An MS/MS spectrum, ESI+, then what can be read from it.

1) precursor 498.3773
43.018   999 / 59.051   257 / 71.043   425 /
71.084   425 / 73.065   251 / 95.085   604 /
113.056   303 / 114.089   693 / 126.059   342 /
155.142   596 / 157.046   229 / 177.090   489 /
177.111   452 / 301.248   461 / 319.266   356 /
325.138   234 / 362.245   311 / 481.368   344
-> Tentatively Brassinolide, CC(C)C(C)C(O)C(O)C(C)C1CCC2C3COC(=O)C4CC(O)C(O)CC4(C)C3CCC12C or a related isomer (C28H48O6, [M+NH4]+). Observed at 77 s.

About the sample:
Sample origin: Homo sapiens
Instrument: 6545 Q-TOF LC/MS
Study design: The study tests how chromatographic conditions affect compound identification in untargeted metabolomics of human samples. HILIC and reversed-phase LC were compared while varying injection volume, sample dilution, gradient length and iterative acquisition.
Sample metadata: dose: 2 uL injection
Study: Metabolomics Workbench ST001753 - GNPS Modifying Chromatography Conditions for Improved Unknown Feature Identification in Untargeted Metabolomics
